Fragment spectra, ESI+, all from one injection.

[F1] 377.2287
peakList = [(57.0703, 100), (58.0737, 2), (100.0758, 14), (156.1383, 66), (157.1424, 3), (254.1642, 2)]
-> Candidate ion formulas, none certain: C17H33N2O7+, score 0.13. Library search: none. Elutes at 171 s.

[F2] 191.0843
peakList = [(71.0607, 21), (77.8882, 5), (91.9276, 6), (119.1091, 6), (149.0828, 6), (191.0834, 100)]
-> Tentative composition C7H15N2O2S+. Elutes at 172 s.

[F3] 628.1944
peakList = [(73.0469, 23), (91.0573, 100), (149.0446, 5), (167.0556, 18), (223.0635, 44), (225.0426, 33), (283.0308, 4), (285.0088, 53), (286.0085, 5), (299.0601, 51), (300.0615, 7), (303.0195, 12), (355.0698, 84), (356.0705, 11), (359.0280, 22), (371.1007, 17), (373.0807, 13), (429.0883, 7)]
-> Reads as siloxane background ion. Elutes at 178 s.

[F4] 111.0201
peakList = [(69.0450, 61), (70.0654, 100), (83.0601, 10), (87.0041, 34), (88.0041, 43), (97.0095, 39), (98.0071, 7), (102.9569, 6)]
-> No confident formula. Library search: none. Elutes at 180 s.

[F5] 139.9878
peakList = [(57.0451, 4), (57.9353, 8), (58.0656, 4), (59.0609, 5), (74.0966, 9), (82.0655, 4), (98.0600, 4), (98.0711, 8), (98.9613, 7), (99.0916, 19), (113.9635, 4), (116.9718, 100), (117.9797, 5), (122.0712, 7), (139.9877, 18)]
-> Probably not a sample metabolite as such: nickel adduct ion, NiC4H6N2+. Elutes at 182 s.

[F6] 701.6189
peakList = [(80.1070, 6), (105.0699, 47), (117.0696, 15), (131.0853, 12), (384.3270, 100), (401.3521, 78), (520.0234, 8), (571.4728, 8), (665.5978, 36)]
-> Tentative composition C44H81N2O4+. Elutes at 184 s.
Candidates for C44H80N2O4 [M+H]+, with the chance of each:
- CCCCCCC(O)CCCCCCCCCCC(=O)NCc1cccc(CNC(=O)CCCCCCCCCCC(O)CCCCCC)c1: 41%
- something else: 59%
Peak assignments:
- 105.0699 C8H9+
- 117.0696 C9H9+
- 131.0853 C10H11+
- 384.3270 C26H42NO+
- 401.3521 C26H45N2O+
- 571.4728 C37H63O4+ (loss of C7H18N2)
- 665.5978 C44H77N2O2+ (loss of 2 H2O)

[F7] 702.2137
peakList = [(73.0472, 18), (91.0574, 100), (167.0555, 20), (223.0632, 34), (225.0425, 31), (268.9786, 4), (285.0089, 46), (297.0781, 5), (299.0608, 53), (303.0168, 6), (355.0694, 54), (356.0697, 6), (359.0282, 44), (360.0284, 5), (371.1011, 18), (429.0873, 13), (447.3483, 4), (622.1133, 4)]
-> Reads as siloxane background ion. Elutes at 188 s.

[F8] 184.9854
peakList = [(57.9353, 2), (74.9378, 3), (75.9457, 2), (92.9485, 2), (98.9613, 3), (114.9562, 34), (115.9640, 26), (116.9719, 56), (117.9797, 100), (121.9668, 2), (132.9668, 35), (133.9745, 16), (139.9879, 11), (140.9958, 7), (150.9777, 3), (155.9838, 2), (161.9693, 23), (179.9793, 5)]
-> Reads as inorganic or metal-containing ion. Elutes at 188 s.

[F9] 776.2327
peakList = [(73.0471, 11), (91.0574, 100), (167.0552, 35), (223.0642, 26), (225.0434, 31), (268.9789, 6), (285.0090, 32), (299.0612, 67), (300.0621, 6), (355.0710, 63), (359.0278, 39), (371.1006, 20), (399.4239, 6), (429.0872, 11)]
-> Reads as siloxane background ion. Elutes at 202 s.

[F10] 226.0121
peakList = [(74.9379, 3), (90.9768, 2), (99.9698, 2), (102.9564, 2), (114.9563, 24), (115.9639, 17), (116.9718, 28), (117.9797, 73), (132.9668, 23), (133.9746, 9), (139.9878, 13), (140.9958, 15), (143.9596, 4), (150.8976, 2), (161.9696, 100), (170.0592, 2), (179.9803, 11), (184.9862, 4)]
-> Reads as inorganic or metal-containing ion. Elutes at 204 s.

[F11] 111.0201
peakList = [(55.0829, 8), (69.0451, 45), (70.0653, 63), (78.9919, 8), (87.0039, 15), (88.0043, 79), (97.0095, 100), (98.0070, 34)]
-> No confident formula. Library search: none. Elutes at 219 s.

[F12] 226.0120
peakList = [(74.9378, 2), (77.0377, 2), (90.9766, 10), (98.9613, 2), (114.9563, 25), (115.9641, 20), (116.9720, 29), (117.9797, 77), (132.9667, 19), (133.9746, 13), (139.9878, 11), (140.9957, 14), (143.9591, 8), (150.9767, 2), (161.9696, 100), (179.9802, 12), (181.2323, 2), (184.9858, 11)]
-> Reads as inorganic or metal-containing ion. Elutes at 234 s.

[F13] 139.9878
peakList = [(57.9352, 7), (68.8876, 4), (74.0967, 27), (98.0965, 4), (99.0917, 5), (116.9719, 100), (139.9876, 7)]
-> Probably not a sample metabolite as such: nickel adduct ion, NiC4H6N2+. Elutes at 243 s.

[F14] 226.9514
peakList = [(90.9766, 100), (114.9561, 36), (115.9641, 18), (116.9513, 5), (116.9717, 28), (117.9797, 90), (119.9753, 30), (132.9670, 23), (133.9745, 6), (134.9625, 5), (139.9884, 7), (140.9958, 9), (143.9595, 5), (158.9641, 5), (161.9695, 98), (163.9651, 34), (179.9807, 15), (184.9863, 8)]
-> Reads as inorganic or metal-containing ion. Elutes at 256 s.

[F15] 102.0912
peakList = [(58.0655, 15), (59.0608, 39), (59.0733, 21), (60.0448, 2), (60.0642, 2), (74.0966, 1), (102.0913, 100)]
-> Composition C5H12NO+; not identified further. Elutes at 264 s.

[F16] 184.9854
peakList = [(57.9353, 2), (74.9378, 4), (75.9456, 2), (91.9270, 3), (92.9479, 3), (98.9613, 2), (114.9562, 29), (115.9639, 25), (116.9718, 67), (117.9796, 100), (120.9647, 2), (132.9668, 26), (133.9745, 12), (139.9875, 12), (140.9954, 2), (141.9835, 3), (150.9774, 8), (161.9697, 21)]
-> Reads as inorganic or metal-containing ion. Elutes at 264 s.

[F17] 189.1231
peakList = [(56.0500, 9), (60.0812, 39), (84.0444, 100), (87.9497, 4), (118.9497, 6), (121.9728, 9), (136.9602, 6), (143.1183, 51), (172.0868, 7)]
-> Ion C8H17N2O3+, likely [M+H]+ of C8H16N2O3; structure open. Class: Carboxylic acids and derivatives. Elutes at 268 s.
Candidates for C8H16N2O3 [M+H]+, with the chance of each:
- CC(C)NC(=O)CCC(N)C(=O)O: 25%
- 2-amino-5-oxo-5-(propylamino)pentanoic acid, CCCNC(=O)CCC(N)C(=O)O: 12%
- DIBOA tetrahexose, C[N+](C)(C)C(CCC(N)=O)C(=O)[O-]: 6%
- something else: 57%
Peak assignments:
- 56.0500 C3H6N+ (loss of C5H11NO3)
- 60.0812 C3H10N+ (loss of C5H7NO3)
- 84.0444 C4H6NO+ (loss of C4H11NO2)
- 143.1183 C7H15N2O+ (loss of CH2O2)

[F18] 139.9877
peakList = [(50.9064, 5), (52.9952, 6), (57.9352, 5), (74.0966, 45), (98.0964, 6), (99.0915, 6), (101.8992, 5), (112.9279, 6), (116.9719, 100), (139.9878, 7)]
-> Reads as inorganic or metal-containing ion. This scan alone may not settle the call. Elutes at 273 s.

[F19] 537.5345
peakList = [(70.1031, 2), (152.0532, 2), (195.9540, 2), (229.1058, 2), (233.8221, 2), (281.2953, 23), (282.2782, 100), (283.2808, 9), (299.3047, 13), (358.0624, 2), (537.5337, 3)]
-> Tentatively N-[2-(hexadecanoylamino)ethyl]hexadecanamide, CCCCCCCCCCCCCCCC(=O)NCCNC(=O)CCCCCCCCCCCCCCC or a related isomer (C34H68N2O2, [M+H]+). Class: Fatty Acyls. Elutes at 276 s.
Candidates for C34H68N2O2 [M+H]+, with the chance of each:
- N-[2-(hexadecanoylamino)ethyl]hexadecanamide, CCCCCCCCCCCCCCCC(=O)NCCNC(=O)CCCCCCCCCCCCCCC: 68%
- something else: 32%
Peak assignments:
- 281.2953 C18H37N2+
- 282.2782 C18H36NO+
- 299.3047 C18H39N2O+
- 537.5337 precursor

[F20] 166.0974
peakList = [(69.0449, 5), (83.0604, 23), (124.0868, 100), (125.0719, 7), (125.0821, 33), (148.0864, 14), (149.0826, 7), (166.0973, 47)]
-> Ion C8H12N3O+, likely [M+H]+ of C8H11N3O; structure open. Elutes at 290 s.
Candidates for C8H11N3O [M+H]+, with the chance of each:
- N-(2,5-dimethylpyrimidin-4-yl)acetamide, CC(=O)Nc1nc(C)ncc1C (in silico): 9%
- CC(=O)Nc1cnc(C)nc1C (in silico): 4%
- CC(=O)Nc1nc(C)cnc1C (in silico): 4%
- something else: 83%
Peak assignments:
- 69.0449 C3H5N2+ (loss of C5H7NO)
- 83.0604 C4H7N2+ (loss of C4H5NO)
- 124.0868 C6H10N3+ (loss of C2H2O)
- 125.0719 C6H9N2O+ (loss of C2H3N)
- 148.0864 C8H10N3+ (loss of H2O)
- 166.0973 precursor

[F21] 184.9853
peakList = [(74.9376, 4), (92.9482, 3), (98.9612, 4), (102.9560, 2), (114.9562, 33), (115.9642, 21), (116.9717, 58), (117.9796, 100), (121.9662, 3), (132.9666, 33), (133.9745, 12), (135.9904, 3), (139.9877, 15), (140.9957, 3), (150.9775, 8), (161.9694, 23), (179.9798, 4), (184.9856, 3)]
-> Reads as inorganic or metal-containing ion. Elutes at 295 s.

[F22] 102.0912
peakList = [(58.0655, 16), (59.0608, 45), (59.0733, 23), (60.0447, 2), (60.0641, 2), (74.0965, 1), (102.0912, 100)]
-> Composition C5H12NO+; not identified further. Elutes at 309 s.

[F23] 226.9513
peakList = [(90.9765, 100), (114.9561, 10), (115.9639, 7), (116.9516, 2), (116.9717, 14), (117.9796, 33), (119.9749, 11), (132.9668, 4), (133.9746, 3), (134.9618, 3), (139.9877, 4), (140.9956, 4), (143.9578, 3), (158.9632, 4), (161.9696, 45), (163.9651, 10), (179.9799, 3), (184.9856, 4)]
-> Reads as inorganic or metal-containing ion. Elutes at 318 s.

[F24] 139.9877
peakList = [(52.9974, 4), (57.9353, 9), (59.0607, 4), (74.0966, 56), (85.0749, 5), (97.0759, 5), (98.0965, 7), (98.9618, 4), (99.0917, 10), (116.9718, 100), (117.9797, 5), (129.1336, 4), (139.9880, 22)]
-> Probably not a sample metabolite as such: nickel adduct ion, NiC4H6N2+. Elutes at 318 s.

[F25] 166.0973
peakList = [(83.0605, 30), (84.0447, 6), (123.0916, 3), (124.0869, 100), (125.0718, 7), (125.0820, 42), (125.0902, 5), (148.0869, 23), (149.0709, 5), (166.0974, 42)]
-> Ion C8H12N3O+, likely [M+H]+ of C8H11N3O; structure open. Elutes at 321 s.
Candidates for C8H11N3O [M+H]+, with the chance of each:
- N-(2,5-dimethylpyrimidin-4-yl)acetamide, CC(=O)Nc1nc(C)ncc1C (in silico): 9%
- CC(=O)Nc1cnc(C)nc1C (in silico): 4%
- CC(=O)Nc1nc(C)cnc1C (in silico): 4%
- something else: 83%
Peak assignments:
- 83.0605 C4H7N2+ (loss of C4H5NO)
- 84.0447 C4H6NO+ (loss of C4H6N2)
- 124.0869 C6H10N3+ (loss of C2H2O)
- 125.0718 C6H9N2O+ (loss of C2H3N)
- 148.0869 C8H10N3+ (loss of H2O)
- 149.0709 C8H9N2O+ (loss of NH3)
- 166.0974 precursor

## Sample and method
Mass spectrometer: Q Exactive
Method: Luna 1.6 um C18 PS
Run type: blank
Title: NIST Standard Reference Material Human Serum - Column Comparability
